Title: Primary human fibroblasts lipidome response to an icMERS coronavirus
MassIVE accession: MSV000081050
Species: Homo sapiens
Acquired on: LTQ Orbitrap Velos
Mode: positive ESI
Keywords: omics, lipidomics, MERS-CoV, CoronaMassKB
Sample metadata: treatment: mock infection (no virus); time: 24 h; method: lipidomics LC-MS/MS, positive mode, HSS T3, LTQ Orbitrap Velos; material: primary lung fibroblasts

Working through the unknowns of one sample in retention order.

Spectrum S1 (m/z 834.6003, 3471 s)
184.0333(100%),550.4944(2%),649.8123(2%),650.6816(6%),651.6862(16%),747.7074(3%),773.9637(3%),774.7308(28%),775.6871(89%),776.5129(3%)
Tentative composition C48H85NO8P+. This scan alone may not settle the call. Some main peaks are unassigned, so the spectrum may be mixed.

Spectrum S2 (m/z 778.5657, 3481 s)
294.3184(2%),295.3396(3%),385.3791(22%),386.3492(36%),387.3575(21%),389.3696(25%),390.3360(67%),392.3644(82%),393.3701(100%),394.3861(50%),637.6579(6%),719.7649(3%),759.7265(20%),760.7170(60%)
Tentative composition C45H79NO7P+. The selected precursor is its M+2 isotope peak.

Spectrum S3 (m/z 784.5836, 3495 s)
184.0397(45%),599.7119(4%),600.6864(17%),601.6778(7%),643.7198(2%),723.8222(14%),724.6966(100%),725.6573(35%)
Tentative composition C44H83NO8P+. This scan alone may not settle the call. Some main peaks are unassigned, so the spectrum may be mixed.
